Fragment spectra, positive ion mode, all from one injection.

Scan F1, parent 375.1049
25-100% | 137.0597 [C8H9O2+] / 177.0909 [C11H13O2+ loss of C6H7NaO6] / 193.0858 [C11H13O3+ loss of C6H7NaO5] / 375.1046 [precursor]
5-25% | 103.0546 [C8H7+] / 105.0703 [C8H9+] / 131.0491 [C9H7O+] / 163.0753 [C10H11O2+] / 167.0704 [C9H11O3+] / 285.1099 [C15H18NaO4+ loss of C2H2O4]
0-5% | 91.0547 [C7H7+] / 95.0497 [C6H7O+] / 133.0649 [C9H9O+] / 151.0756 [C9H11O2+] / 161.0594 [C10H9O2+] / 181.0853 [C10H13O3+ loss of C7H7NaO5] / 313.1033 / 357.1330
Assignment: Best ion formula, uncertain: C17H20NaO8+. CE 27.5.

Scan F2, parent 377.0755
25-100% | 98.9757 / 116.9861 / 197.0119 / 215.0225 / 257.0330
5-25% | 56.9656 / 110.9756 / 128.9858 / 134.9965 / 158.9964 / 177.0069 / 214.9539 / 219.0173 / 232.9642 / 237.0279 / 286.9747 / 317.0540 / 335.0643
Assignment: Losses from the precursor: C2H2O to 335.0643, C2H4O2 to 317.0540, C6H10O5 to 215.0225, C6H12O6 to 197.0119. No formula scored well. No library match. CE 27.5.

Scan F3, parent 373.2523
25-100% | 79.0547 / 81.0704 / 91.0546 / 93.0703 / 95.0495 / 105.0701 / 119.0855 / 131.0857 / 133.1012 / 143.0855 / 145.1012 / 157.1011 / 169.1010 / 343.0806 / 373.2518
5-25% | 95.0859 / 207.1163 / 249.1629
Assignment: Small ions: 169.1010 C13H13+, 157.1011 C12H13+, 145.1012 C11H13+, 143.0855 C11H11+, 133.1012 C10H13+, 131.0857 C10H11+, 119.0855 C9H11+, 105.0701 C8H9+, 95.0859 C7H11+, 95.0495 C6H7O+, 93.0703 C7H9+, 91.0546 C7H7+, 81.0704 C6H9+, 79.0547 C6H7+. Often a marker: 91.0546 (benzyl or tropylium); isomers are possible. No formula scored well. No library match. CE 27.5.

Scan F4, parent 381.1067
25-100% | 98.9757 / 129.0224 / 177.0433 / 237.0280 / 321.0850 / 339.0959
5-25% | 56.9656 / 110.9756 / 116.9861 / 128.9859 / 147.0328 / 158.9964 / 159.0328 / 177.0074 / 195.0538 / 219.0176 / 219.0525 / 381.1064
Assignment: Probably not a sample metabolite as such: calcium adduct ion, CaC10H28NO9Cl+. CE 27.5.

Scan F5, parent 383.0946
25-100% | 383.0939 [precursor]
5-25% | 185.0421 [C6H10NaO5+ loss of C9H10O5] / 221.0417 [C9H10NaO5+ loss of C6H10O5]
0-5% | 87.0304 / 168.8485 / 225.1170 / 369.4560
Assignment: Likely Benzoic acid + 1O, 2MeO, O-Hex, COc1cc(C(=O)OC2OC(CO)C(O)C(O)C2O)cc(OC)c1O or a close isomer (C15H20O10, [M+Na]+). CE 27.5.
Possible structures for C15H20O10 [M+Na]+ (probability): Benzoic acid + 1O, 2MeO, O-Hex, COc1cc(C(=O)OC2OC(CO)C(O)C(O)C2O)cc(OC)c1O: 0.13; Glucosyringic acid, COc1cc(C(=O)O)cc(OC)c1OC1OC(CO)C(O)C(O)C1O: 0.04; something else: 0.83

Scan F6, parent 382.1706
25-100% | 90.0555 [C3H8NO2+] / 220.1178 [C9H18NO5+ loss of C6H10O5]
5-25% | 72.0451 [C3H6NO+] / 85.0652 [C5H9O+] / 98.0240 [C4H4NO2+] / 103.0758 [C5H11O2+] / 116.0343 [C4H6NO3+] / 124.0757 [C7H10NO+] / 142.0861 [C7H12NO2+] / 184.0965 [C9H14NO3+ loss of C6H14O7] / 185.0418 / 202.1071 [C9H16NO4+ loss of C6H12O6] / 221.0418
0-5% | 57.0706 / 59.0499 / 70.0293 / 85.0292 / 221.1209
Assignment: [M+H]+ of C15H27NO10; a weak lead is CC(C)(COC1OC(CO)C(O)C(O)C1O)C(O)C(=O)NCCC(=O)O or something close to it. Class: Fatty Acyls. CE 27.5.
Possible structures for C15H27NO10 [M+H]+ (probability): CC(C)(COC1OC(CO)C(O)C(O)C1O)C(O)C(=O)NCCC(=O)O: 0.23; something else: 0.77

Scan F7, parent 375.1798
25-100% | 177.0909 [C11H13O2+ loss of C10H14O4] / 193.0858 [C11H13O3+ loss of C10H14O3]
5-25% | 105.0701 [C8H9+] / 133.0647 [C9H9O+] / 151.0753 [C9H11O2+] / 161.0596 [C10H9O2+] / 167.0702 [C9H11O3+] / 195.1015 [C11H15O3+ loss of C10H12O3] / 221.1167 [C13H17O3+ loss of C8H10O3]
0-5% | 91.0547 / 178.0946
Assignment: C21H27O6+; most likely C21H26O6 as [M+H]+. No structure assigned. CE 27.5.
Possible structures for C21H26O6 [M+H]+ (probability): Hexahydrocurcumin, COc1cc(CCC(=O)CC(O)CCc2ccc(O)c(OC)c2)ccc1O: 0.05; CC=Cc1cc(OC)c(O)c(C(CO)Cc2cc(OC)c(O)c(OC)c2)c1: 0.04; COc1cc(C2Oc3c(OC)cc(CCCO)cc3C2C)cc(OC)c1O (in silico): 0.04; something else: 0.87

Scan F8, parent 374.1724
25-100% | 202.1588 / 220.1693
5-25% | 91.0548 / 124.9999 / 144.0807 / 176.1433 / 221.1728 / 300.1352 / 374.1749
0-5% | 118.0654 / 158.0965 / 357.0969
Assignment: Small ions: 144.0807 C10H10N+, 91.0548 C7H7+. Candidate ion formulas, none certain: C17H29NO6P+ 0.13. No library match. CE 27.5.

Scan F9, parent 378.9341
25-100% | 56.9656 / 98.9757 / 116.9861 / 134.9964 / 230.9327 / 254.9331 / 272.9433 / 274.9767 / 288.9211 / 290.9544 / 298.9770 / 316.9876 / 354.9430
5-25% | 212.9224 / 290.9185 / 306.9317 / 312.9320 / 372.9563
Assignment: Likely inorganic or metal-containing ion. CE 27.5.

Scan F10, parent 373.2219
25-100% | 81.0705 [C6H9+] / 95.0860 [C7H11+] / 109.1016 [C8H13+] / 119.0856 [C9H11+] / 135.1168 [C10H15+] / 175.1482 [C13H19+ loss of C6H14O7] / 193.1591 [C13H21O+ loss of C6H12O6] / 211.1694 [C13H23O2+ loss of C6H10O5]
5-25% | 67.0550 [C5H7+] / 83.0861 [C6H11+] / 93.0707 [C7H9+] / 105.0703 [C8H9+] / 107.0858 [C8H11+] / 121.1011 [C9H13+] / 123.0807 [C8H11O+] / 133.1012 [C10H13+] / 167.0703 [C9H11O3+] / 341.1393
Assignment: C19H33O7+; most likely C19H32O7 as [M+H]+. No structure assigned. CE 27.5.
Possible structures for C19H32O7 [M+H]+ (probability): CC1=CC(=O)CC(C)(C)C1CCC(C)OC1OC(CO)C(O)C(O)C1O: 0.12; something else: 0.88

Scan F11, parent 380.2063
25-100% | 137.0596 [C8H9O2+]
0-5% | 122.0361 / 138.0630 / 181.0857
Assignment: [M+NH4]+ of C20H26O6; a weak lead is Secoisolariciresinol, COc1cc(CC(CO)C(CO)Cc2ccc(O)c(OC)c2)ccc1O or something close to it. CE 27.5.
Possible structures for C20H26O6 [M+NH4]+ (probability): Secoisolariciresinol, COc1cc(CC(CO)C(CO)Cc2ccc(O)c(OC)c2)ccc1O: 0.34; Ligraminol E, COc1cc(CC(CO)Oc2ccc(CCCO)cc2OC)ccc1O: 0.26; Tetrahydrodehydrodiconiferyl alcohol, COc1cc(CC(CO)c2cc(CCCO)cc(OC)c2O)ccc1O: 0.08; something else: 0.32

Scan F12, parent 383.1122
25-100% | 305.0804 [C19H13O4+ loss of C2H6O3] / 383.1119 [precursor]
5-25% | 69.0969 / 178.0776 [C14H10+•] / 205.0647 [C15H9O+ loss of C6H10O6] / 206.0726 [C15H10O+•] / 219.0800 [C16H11O+ loss of C5H8O6] / 224.0827 [C15H12O2+•] / 234.0670 [C16H10O2+•] / 235.0735 / 248.0827 [C17H12O2+•] / 249.0905 [C17H13O2+ loss of C4H6O5] / 265.0853 [C17H13O3+ loss of C4H6O4] / 277.0856 [C18H13O3+ loss of C3H6O4] / 293.0797 / 321.0751 [C19H13O5+ loss of C2H6O2] / 323.0905 [C19H15O5+ loss of C2H4O2] / 323.1277
Assignment: C21H19O7+; most likely C21H18O7 as [M+H]+. No structure assigned. CE 27.5.

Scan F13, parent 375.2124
25-100% | 84.0450 [C4H6NO+] / 114.0553 [C5H8NO2+] / 127.0391 [C6H7O3+] / 130.0499 [C5H8NO3+] / 137.0598 [C8H9O2+] / 142.0498 [C6H8NO3+] / 184.0967 [C9H14NO3+ loss of C8H17NO4] / 201.1233 [C9H17N2O3+ loss of C8H14O4]
5-25% | 69.0343 [C4H5O+] / 81.0340 [C5H5O+] / 85.0289 [C4H5O2+] / 98.0970 [C6H12N+] / 99.0446 [C5H7O2+] / 138.0911 [C8H12NO+] / 161.0597 [C10H9O2+] / 227.1387 [C11H19N2O3+ loss of C6H12O4] / 245.1499 [C11H21N2O4+ loss of C6H10O3] / 331.1362
Assignment: Best ion formula, uncertain: C17H31N2O7+. CE 27.5.

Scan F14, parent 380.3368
25-100% | 57.0707 [C4H9+] / 71.0862 [C5H11+] / 85.1017 [C6H13+] / 89.0602 / 133.0859 / 195.1225 [C8H19O5+ loss of C12H27N] / 363.3100 [C20H43O5+ loss of NH3]
5-25% | 69.0707 [C5H9+] / 69.0930 / 97.1019 [C7H13+] / 99.1172 [C7H15+] / 107.0709 [C4H11O3+] / 151.0963 [C6H15O4+] / 177.1128
0-5% | 55.0549 [C4H7+] / 83.0864 / 113.1323 [C8H17+] / 364.3128
Assignment: Likely 3,6,9,12-Tetraoxatetracosan-1-ol, CCCCCCCCCCCCOCCOCCOCCOCCO or a close isomer (C20H42O5, [M+NH4]+). CE 27.5.
Possible structures for C20H42O5 [M+NH4]+ (probability): 3,6,9,12-Tetraoxatetracosan-1-ol, CCCCCCCCCCCCOCCOCCOCCOCCO: 0.78; 2-[2-[2-[2-(5-methylundecoxy)ethoxy]ethoxy]ethoxy]ethanol, CCCCCCC(C)CCCCOCCOCCOCCOCCO: 0.05; something else: 0.17

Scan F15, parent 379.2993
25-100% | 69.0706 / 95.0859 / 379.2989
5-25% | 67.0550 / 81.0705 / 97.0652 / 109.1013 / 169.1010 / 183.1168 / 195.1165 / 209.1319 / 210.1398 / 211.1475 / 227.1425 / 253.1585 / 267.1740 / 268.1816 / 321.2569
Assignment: Candidate ion formulas, none certain: C27H39O+ 0.89. Under C27H39O+: main product ions: 321.2569 C24H33+, 267.1740 C19H23O+, 253.1585 C18H21O+, 227.1425 C16H19O+, 211.1475 C16H19+, 209.1319 C16H17+, 195.1165 C15H15+, 183.1168 C14H15+, 169.1010 C13H13+, 109.1013 C8H13+, 97.0652 C6H9O+, 95.0859 C7H11+, 81.0705 C6H9+, 69.0706 C5H9+, 67.0550 C5H7+. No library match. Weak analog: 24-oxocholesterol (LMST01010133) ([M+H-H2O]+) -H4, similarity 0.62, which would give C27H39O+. CE 27.5.

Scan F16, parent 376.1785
25-100% | 67.0550 [C5H7+] / 71.0499 [C4H7O+] / 79.0548 [C6H7+] / 81.0705 [C6H9+] / 88.0398 [C3H6NO2+] / 91.0547 [C7H7+] / 93.0703 [C7H9+] / 105.0702 [C8H9+] / 117.0701 [C9H9+] / 119.0856 [C9H11+] / 129.0548 [C6H9O3+] / 131.0855 [C10H11+] / 133.1013 [C10H13+] / 159.1167 [C12H15+] / 177.0910 [C11H13O2+ loss of C6H17NO4S] / 178.0946 / 219.1373 [C14H19O2+ loss of C3H11NO4S] / 376.1791 [precursor]
Assignment: Best ion formula, uncertain: C17H30NO6S+. CE 27.5.

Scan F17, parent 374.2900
25-100% | 55.0551 [C4H7+] / 67.0549 [C5H7+] / 69.0706 [C5H9+] / 71.0498 [C4H7O+] / 79.0549 [C6H7+] / 81.0704 [C6H9+] / 91.0547 [C7H7+] / 93.0701 [C7H9+] / 95.0861 [C7H11+] / 97.1016 [C7H13+] / 107.0857 [C8H11+] / 109.1016 [C8H13+] / 159.1170 [C12H15+] / 173.1173 [C9H17O3+] / 177.1275 [C12H17O+ loss of C8H23NO4] / 187.1329 [C10H19O3+ loss of C10H21NO2] / 241.1801 [C14H25O3+ loss of C6H15NO2] / 275.2009 [C18H27O2+ loss of C2H13NO3]
Assignment: C20H40NO5+; most likely C20H36O5 as [M+NH4]+. No structure assigned. CE 27.5.

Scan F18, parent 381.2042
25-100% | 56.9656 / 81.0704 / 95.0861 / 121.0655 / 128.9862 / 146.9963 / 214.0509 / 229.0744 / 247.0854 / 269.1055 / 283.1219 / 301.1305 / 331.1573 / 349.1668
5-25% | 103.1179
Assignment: Small ions: 121.0655 C8H9O+, 95.0861 C7H11+, 81.0704 C6H9+. No formula scored well. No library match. CE 27.5.

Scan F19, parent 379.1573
25-100% | 379.1570 [precursor]
5-25% | 217.1047 [C8H18NaO5+ loss of C6H10O5]
0-5% | 56.9655 / 85.0289 [C4H5O2+] / 98.9758 / 111.0446 [C6H7O2+] / 123.0939 / 137.0596 [C8H9O2+] / 138.0632 / 149.0597 [C9H9O2+] / 167.0705 [C9H11O3+] / 193.0388 / 200.0636 / 217.0370 / 235.0487 / 259.0504 / 319.0693 / 337.0805
Assignment: Best ion formula, uncertain: C14H28NaO10+. CE 27.5.

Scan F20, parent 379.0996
25-100% | 335.1095 [C15H20NaO7+ loss of CO2] / 379.0995 [precursor]
0-5% | 91.0546 [C7H7+] / 118.9078 / 248.8625 / 271.0412 / 293.0990 [C13H18NaO6+ loss of C3H2O3] / 336.1106
Assignment: [M+Na]+ of C16H20O9; a weak lead is O=C(O)CC(=O)OCC1OC(OCc2ccccc2)C(O)C(O)C1O or something close to it. CE 27.5.
Possible structures for C16H20O9 [M+Na]+ (probability): O=C(O)CC(=O)OCC1OC(OCc2ccccc2)C(O)C(O)C1O: 0.66; Cc1ccc(OC2OC(COC(=O)CC(=O)O)C(O)C(O)C2O)cc1 (in silico): 0.03; something else: 0.31

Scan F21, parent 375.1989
25-100% | 375.1986 [precursor]
0-5% | 85.0291 [C4H5O2+] / 137.0597 [C8H9O2+] / 179.0701 [C10H11O3+ loss of C6H21NaO5] / 213.0732 [C8H14NaO5+ loss of C8H18O3] / 273.0281 / 331.1364 [C13H24NaO8+ loss of C3H8]
Assignment: Best ion formula, uncertain: C16H32NaO8+. CE 27.5.

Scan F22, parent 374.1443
25-100% | 145.0283 [C9H5O2+] / 177.0544 [C10H9O3+ loss of C6H15NO6] / 195.0649 [C10H11O4+ loss of C6H13NO5]
5-25% | 85.0289 [C4H5O2+] / 97.0290 [C5H5O2+] / 117.0337 [C8H5O+] / 149.0599 [C9H9O2+] / 154.0500 [C7H8NO3+]
0-5% | 69.0341 / 89.0391 [C7H5+] / 178.0578
Assignment: [M+NH4]+ of C16H20O9; a weak lead is COc1cc(C=CC(=O)O)ccc1OC1OC(CO)C(O)C(O)C1O or something close to it. CE 27.5.
Possible structures for C16H20O9 [M+NH4]+ (probability): COc1cc(C=CC(=O)O)ccc1OC1OC(CO)C(O)C(O)C1O: 0.60; Feruloyl Hexoside, COc1cc(C=CC(=O)OC2OC(CO)C(O)C(O)C2O)ccc1O: 0.12; something else: 0.28

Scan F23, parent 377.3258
25-100% | 57.0707 [C4H9+] / 71.0862 [C5H11+] / 85.1018 [C6H13+] / 89.0602 / 133.0859 / 195.1225 [C8H19O5+ loss of C13H26]
5-25% | 69.0706 [C5H9+] / 99.1173 [C7H15+] / 107.0706 [C4H11O3+] / 151.0963 [C6H15O4+] / 177.1120 / 377.3275 [precursor]
0-5% | 113.1327 [C8H17+] / 127.1481
Assignment: [M+H]+ of C21H44O5; a weak lead is 2-[2-[2-(2-tridecoxyethoxy)ethoxy]ethoxy]ethanol, CCCCCCCCCCCCCOCCOCCOCCOCCO or something close to it. CE 27.5.
Possible structures for C21H44O5 [M+H]+ (probability): 2-[2-[2-(2-tridecoxyethoxy)ethoxy]ethoxy]ethanol, CCCCCCCCCCCCCOCCOCCOCCOCCO: 0.58; something else: 0.42

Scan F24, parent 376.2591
25-100% | 57.0707 [C4H9+ (*C(C)(C)C)] / 376.2590 [precursor]
5-25% | 125.0710 [C6H9N2O+] / 209.1283 [C11H17N2O2+ loss of C10H17NO] / 218.1288 [C12H16N3O+ loss of C9H18O2] / 275.1752 [C16H23N2O2+ (*c1cc(NC(=O)C(C)(C)C)cc(NC(=O)C(C)(C)C)c1)] / 292.2015 [C16H26N3O2+ (*Nc1cc(NC(=O)C(C)(C)C)cc(NC(=O)C(C)(C)C)c1)] / 293.1845 / 302.1859 [C17H24N3O2+ loss of C4H10O]
0-5% | 126.0549 [C6H8NO2+] / 208.1443 [C11H18N3O+ loss of C10H16O2] / 210.1127 / 219.1124 [C12H15N2O2+ loss of C9H19NO] / 358.2487
Assignment: [M+H]+ of C21H33N3O3, probably CC(C)(C)C(=O)Nc1cc(NC(=O)C(C)(C)C)cc(NC(=O)C(C)(C)C)c1. CE 27.5.
Possible structures for C21H33N3O3 [M+H]+ (probability): CC(C)(C)C(=O)Nc1cc(NC(=O)C(C)(C)C)cc(NC(=O)C(C)(C)C)c1: 0.75; something else: 0.25

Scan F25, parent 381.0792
25-100% | 381.0790 [precursor]
5-25% | 219.0267 [C9H8NaO5+ loss of C6H10O5]
0-5% | 117.0148 / 201.0161 [C9H6NaO4+ loss of C6H12O6] / 296.8261
Assignment: C15H18NaO10+; most likely C15H18O10 as [M+Na]+. No structure assigned. CE 27.5.

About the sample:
Species named by the depositors: Stachyurus yunnanensis
Mass spectrometer: Q Exactive
Dataset: Reference metabolome of Stachyurus yunnanensis, several tissues, redundant spectra removed
